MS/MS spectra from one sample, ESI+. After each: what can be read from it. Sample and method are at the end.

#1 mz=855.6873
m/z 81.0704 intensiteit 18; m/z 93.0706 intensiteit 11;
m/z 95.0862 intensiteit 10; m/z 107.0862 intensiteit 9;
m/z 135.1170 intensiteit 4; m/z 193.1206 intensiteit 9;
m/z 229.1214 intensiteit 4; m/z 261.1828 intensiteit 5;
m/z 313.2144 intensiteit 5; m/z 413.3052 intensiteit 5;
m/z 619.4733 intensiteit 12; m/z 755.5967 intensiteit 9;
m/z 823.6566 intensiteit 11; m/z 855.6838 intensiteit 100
Small ions: 135.1170 C10H15+, 107.0862 C8H11+, 95.0862 C7H11+, 81.0704 C6H9+. Observed at 9.7 min.

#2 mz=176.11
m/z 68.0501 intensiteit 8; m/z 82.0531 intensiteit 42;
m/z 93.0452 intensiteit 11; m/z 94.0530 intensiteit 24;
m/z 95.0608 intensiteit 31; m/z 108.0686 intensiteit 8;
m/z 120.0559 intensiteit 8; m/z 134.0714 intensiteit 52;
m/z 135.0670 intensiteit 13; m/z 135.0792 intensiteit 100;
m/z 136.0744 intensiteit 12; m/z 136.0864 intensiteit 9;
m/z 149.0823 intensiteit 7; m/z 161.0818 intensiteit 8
No confident match or formula. Observed at 9.8 min.

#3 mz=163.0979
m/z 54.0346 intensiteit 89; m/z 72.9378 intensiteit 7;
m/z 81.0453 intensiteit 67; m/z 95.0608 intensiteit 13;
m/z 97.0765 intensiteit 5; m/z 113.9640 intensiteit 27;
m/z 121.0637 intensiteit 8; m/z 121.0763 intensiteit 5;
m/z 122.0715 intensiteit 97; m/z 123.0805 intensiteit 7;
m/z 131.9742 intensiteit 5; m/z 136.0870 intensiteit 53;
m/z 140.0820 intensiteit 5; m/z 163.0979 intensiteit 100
Small ions: 136.0870 C7H10N3+, 123.0805 C8H11O+, 122.0715 C6H8N3+, 121.0763 C7H9N2+, 97.0765 C5H9N2+, 95.0608 C5H7N2+, 81.0453 C4H5N2+. Observed at 9.8 min.

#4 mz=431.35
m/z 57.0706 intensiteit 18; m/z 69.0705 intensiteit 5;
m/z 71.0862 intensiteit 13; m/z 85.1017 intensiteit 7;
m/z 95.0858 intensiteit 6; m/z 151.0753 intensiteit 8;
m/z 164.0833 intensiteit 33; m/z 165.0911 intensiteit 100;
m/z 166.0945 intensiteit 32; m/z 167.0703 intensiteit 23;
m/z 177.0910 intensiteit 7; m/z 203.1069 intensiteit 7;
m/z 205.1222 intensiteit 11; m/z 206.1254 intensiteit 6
Small ions: 95.0858 C7H11+, 85.1017 C6H13+. Observed at 9.8 min.

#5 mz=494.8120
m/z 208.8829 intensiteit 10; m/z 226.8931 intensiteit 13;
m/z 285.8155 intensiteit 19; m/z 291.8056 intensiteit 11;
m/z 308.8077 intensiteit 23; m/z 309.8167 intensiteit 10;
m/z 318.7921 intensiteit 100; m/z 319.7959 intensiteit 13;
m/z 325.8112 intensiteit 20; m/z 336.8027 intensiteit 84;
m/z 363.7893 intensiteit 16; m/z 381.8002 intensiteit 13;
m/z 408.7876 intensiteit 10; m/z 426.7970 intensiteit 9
Reads as inorganic or metal-containing ion. Confidence 0.80. Observed at 9.8 min.

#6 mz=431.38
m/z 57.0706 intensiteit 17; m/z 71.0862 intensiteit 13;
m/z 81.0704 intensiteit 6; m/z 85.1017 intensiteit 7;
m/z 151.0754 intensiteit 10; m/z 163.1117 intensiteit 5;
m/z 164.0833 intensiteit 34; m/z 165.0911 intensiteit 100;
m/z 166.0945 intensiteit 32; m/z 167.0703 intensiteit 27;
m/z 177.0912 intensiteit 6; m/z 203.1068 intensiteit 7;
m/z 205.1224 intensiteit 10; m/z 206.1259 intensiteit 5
Small ions: 163.1117 C11H15O+, 85.1017 C6H13+, 81.0704 C6H9+. Observed at 9.8 min.

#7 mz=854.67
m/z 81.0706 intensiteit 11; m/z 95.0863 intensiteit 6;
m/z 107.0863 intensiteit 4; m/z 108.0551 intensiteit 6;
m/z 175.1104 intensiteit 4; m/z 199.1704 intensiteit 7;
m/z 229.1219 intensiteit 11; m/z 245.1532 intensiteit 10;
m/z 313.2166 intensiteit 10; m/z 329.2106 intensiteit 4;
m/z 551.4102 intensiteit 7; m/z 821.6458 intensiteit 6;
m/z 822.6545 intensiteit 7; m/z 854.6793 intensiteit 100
Not annotated. Observed at 9.8 min.

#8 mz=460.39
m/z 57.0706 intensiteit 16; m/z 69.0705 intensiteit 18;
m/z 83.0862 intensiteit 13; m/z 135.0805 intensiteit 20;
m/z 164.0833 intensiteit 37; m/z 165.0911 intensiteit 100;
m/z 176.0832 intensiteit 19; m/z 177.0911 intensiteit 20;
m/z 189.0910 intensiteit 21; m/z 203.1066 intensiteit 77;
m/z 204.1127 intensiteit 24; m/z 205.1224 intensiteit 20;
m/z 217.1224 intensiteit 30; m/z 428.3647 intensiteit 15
Small ions: 135.0805 C9H11O+. Observed at 9.8 min.

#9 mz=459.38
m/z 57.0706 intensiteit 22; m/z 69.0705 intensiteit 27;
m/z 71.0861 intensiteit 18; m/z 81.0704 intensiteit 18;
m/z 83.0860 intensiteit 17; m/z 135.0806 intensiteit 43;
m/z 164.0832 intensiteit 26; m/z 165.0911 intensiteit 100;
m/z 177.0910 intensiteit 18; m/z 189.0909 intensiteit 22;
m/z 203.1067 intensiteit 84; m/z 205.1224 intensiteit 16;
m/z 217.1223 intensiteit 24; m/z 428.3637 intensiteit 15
Small ions: 135.0806 C9H11O+, 83.0860 C6H11+, 81.0704 C6H9+. Observed at 9.8 min.

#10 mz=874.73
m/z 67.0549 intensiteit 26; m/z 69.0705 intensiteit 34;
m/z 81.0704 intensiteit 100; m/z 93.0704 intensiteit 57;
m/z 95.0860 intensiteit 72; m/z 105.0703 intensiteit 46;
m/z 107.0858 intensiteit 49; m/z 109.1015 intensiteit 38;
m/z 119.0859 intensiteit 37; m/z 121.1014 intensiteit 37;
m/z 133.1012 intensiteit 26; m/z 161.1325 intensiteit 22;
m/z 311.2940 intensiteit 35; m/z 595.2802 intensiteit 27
Small ions: 161.1325 C12H17+, 119.0859 C9H11+, 109.1015 C8H13+, 107.0858 C8H11+, 105.0703 C8H9+, 95.0860 C7H11+, 93.0704 C7H9+, 81.0704 C6H9+. Observed at 9.8 min.

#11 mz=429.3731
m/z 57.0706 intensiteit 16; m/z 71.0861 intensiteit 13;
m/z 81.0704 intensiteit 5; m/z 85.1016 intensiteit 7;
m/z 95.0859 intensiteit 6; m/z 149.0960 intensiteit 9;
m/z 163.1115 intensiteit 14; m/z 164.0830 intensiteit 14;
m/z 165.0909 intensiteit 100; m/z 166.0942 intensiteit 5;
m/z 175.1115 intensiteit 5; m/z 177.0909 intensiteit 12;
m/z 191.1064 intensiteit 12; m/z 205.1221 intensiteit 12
Small ions: 149.0960 C10H13O+, 95.0859 C7H11+, 85.1016 C6H13+, 71.0861 C5H11+. Observed at 9.8 min.

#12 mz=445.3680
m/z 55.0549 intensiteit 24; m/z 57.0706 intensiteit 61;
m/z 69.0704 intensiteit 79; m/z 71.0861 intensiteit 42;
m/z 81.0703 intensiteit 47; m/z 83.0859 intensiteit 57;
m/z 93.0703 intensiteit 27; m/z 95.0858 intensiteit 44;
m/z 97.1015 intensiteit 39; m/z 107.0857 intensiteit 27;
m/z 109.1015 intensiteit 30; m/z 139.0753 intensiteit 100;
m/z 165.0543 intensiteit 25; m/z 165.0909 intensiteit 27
Small ions: 109.1015 C8H13+, 107.0857 C8H11+, 97.1015 C7H13+, 95.0858 C7H11+, 93.0703 C7H9+, 83.0859 C6H11+, 81.0703 C6H9+, 71.0861 C5H11+, 69.0704 C5H9+. Observed at 9.8 min.

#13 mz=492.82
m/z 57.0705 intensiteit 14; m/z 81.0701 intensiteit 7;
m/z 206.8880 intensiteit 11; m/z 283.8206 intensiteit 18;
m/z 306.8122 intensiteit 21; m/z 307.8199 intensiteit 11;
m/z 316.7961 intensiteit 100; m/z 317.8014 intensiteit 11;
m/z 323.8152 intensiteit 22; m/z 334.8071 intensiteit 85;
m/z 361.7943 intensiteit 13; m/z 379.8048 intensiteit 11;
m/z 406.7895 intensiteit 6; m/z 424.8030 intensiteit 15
Reads as inorganic or metal-containing ion. Confidence 0.80. Observed at 9.8 min.

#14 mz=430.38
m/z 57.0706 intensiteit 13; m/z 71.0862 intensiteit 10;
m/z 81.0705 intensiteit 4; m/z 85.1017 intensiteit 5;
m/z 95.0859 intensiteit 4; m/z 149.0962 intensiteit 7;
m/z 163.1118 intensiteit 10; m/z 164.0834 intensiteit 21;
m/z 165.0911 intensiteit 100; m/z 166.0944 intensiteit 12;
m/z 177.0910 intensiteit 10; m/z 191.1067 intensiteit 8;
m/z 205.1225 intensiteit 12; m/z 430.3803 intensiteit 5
Small ions: 163.1118 C11H15O+, 149.0962 C10H13O+, 85.1017 C6H13+. Observed at 9.8 min.

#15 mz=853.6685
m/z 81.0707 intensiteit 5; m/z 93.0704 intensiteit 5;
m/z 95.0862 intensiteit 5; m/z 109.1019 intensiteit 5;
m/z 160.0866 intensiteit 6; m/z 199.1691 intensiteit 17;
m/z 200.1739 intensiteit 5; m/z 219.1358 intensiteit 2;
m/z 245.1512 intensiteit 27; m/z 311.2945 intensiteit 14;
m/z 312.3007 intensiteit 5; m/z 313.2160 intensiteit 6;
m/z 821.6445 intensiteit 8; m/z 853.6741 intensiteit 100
Small ions: 93.0704 C7H9+. Observed at 9.8 min.

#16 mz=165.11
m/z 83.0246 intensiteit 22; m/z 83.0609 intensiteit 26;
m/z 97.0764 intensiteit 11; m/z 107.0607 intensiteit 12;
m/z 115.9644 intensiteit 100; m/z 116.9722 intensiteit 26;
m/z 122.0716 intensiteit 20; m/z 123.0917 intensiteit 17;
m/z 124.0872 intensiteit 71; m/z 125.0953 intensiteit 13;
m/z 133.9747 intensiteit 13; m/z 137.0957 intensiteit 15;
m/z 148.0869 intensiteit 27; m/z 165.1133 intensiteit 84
Small ions: 97.0764 C5H9N2+, 83.0609 C4H7N2+. Observed at 9.8 min.

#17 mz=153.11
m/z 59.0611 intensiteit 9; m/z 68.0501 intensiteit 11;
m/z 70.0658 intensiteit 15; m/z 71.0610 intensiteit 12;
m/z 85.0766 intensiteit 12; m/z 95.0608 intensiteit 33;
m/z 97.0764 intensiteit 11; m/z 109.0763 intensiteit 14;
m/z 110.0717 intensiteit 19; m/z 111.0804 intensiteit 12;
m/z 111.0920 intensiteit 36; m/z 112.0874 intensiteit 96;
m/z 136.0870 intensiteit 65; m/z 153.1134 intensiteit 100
Small ions: 85.0766 C4H9N2+. Observed at 9.8 min.

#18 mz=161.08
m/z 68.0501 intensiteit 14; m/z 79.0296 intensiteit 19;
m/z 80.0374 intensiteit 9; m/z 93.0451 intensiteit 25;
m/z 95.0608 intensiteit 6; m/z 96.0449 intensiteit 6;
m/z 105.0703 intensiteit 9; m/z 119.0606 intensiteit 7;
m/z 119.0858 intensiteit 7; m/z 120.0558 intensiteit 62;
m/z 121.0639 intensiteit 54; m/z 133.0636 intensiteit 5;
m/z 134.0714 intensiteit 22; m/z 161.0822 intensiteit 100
Small ions: 96.0449 C5H6NO+, 95.0608 C5H7N2+, 93.0451 C5H5N2+, 79.0296 C4H3N2+. Observed at 9.8 min.

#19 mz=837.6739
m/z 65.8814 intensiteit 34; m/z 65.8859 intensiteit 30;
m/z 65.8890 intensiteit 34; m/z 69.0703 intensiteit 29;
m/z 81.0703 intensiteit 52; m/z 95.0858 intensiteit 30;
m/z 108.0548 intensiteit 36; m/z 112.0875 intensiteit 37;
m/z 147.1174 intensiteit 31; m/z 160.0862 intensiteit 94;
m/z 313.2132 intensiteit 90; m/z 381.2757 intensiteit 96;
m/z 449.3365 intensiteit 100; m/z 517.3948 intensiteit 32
Small ions: 147.1174 C11H15+, 112.0875 C5H10N3+, 95.0858 C7H11+, 81.0703 C6H9+, 69.0703 C5H9+. Observed at 9.8 min.

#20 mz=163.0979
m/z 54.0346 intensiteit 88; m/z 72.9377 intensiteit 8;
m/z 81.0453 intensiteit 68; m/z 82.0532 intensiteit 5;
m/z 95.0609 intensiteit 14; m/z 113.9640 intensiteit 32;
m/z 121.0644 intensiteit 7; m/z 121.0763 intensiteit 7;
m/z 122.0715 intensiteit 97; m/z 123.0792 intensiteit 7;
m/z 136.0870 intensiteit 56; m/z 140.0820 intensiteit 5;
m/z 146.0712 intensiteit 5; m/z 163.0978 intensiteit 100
Small ions: 146.0712 C8H8N3+, 136.0870 C7H10N3+, 122.0715 C6H8N3+, 121.0763 C7H9N2+, 95.0609 C5H7N2+, 81.0453 C4H5N2+. Observed at 9.8 min.

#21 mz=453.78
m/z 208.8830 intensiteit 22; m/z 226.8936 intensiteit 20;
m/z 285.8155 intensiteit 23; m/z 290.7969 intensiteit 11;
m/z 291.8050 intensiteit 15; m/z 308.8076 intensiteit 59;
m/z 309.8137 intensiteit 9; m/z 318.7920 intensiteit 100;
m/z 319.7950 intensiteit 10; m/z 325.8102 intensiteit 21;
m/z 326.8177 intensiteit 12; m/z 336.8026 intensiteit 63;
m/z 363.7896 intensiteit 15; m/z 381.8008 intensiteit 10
Reads as inorganic or metal-containing ion. Confidence 0.80. Observed at 9.8 min.

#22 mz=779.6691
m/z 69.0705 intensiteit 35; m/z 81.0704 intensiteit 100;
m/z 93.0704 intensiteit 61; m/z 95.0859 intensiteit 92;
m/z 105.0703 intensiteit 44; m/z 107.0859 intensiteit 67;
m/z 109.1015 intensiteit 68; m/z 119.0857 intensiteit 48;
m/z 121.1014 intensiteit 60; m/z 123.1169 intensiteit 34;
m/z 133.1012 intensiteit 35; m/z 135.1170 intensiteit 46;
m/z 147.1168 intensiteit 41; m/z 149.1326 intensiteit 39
Small ions: 149.1326 C11H17+, 147.1168 C11H15+, 135.1170 C10H15+, 123.1169 C9H15+, 119.0857 C9H11+, 109.1015 C8H13+, 107.0859 C8H11+, 105.0703 C8H9+, 95.0859 C7H11+, 93.0704 C7H9+, 81.0704 C6H9+. Observed at 9.8 min.

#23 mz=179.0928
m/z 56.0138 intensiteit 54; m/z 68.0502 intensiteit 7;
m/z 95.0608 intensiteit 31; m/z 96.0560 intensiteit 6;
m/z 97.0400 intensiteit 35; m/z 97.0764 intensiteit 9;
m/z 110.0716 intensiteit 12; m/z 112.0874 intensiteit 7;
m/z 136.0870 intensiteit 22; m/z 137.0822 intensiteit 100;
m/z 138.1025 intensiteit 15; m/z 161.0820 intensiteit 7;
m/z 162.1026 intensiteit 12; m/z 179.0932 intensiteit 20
Small ions: 161.0820 C8H9N4+, 137.0822 C6H9N4+, 136.0870 C7H10N3+, 112.0874 C5H10N3+, 110.0716 C5H8N3+, 97.0764 C5H9N2+, 97.0400 C4H5N2O+, 96.0560 C4H6N3+, 95.0608 C5H7N2+. Observed at 9.8 min.

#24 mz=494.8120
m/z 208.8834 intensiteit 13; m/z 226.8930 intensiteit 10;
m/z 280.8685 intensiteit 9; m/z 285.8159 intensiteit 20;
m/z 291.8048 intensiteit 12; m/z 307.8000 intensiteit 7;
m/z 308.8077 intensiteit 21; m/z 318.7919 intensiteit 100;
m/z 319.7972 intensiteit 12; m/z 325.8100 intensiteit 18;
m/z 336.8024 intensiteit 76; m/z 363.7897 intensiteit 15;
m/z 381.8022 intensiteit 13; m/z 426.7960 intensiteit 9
Reads as inorganic or metal-containing ion. Confidence 0.80. Observed at 9.8 min.

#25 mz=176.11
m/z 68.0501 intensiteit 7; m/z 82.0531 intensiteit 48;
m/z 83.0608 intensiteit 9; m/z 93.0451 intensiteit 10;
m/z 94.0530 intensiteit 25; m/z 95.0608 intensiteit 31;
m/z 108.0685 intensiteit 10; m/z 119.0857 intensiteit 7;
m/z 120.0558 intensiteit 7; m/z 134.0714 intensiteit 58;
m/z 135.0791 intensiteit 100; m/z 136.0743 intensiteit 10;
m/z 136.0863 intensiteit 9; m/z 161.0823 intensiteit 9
No confident match or formula. Observed at 9.8 min.

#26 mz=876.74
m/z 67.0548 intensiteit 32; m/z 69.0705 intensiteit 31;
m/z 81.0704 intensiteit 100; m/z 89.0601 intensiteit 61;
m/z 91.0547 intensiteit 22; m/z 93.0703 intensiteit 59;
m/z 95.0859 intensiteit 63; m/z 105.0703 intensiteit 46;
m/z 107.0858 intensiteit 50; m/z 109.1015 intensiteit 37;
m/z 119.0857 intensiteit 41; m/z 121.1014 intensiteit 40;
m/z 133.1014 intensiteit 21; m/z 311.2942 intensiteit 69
Small ions: 119.0857 C9H11+, 109.1015 C8H13+, 107.0858 C8H11+, 105.0703 C8H9+, 95.0859 C7H11+, 93.0703 C7H9+, 91.0547 C7H7+, 89.0601 C4H9O2+, 81.0704 C6H9+, 69.0705 C5H9+, 67.0548 C5H7+. Commonly read as 91.0547 (benzyl or tropylium), 89.0601 (polyethylene glycol unit), though other structures fit. Observed at 9.8 min.

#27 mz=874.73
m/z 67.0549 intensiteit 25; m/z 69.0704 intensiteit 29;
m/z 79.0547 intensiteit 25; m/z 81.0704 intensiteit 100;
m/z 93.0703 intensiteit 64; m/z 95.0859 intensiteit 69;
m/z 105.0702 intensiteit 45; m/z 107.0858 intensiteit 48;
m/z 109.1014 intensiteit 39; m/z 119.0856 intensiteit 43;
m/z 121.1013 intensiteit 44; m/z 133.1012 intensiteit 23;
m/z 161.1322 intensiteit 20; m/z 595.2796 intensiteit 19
Small ions: 119.0856 C9H11+, 109.1014 C8H13+, 107.0858 C8H11+, 105.0702 C8H9+, 95.0859 C7H11+, 93.0703 C7H9+, 81.0704 C6H9+, 79.0547 C6H7+, 69.0704 C5H9+. Observed at 9.8 min.

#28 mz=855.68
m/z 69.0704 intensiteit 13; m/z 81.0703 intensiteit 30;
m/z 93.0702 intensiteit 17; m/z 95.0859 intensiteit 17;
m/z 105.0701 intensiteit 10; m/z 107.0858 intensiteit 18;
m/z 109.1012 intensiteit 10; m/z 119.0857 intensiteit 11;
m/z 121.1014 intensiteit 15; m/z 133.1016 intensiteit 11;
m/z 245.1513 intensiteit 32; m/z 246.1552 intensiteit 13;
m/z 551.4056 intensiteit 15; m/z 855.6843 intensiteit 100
Small ions: 119.0857 C9H11+, 109.1012 C8H13+, 107.0858 C8H11+, 105.0701 C8H9+, 95.0859 C7H11+, 93.0702 C7H9+, 81.0703 C6H9+, 69.0704 C5H9+. Observed at 9.8 min.

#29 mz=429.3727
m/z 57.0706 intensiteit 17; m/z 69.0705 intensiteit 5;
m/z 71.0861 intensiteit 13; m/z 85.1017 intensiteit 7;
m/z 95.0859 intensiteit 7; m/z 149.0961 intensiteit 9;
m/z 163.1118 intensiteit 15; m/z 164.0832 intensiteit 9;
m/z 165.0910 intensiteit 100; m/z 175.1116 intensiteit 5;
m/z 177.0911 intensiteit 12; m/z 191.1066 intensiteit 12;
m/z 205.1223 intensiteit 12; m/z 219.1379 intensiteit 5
Small ions: 163.1118 C11H15O+, 149.0961 C10H13O+, 95.0859 C7H11+, 85.1017 C6H13+. Observed at 9.9 min.

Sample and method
Sample origin: Euphorbiaceae
MS platform: Q-Exactive Plus
Study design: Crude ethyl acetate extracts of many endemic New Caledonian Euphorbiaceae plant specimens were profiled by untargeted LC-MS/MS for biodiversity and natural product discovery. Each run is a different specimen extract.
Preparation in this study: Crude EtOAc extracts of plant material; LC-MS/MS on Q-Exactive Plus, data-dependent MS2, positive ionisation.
Setting: New Caledonia
Method: Q-Exactive Plus, ddMS2, positive mode
Extract: ethyl acetate
Material: plant crude extract
Project: New Caledonian Euphorbiaceae part2
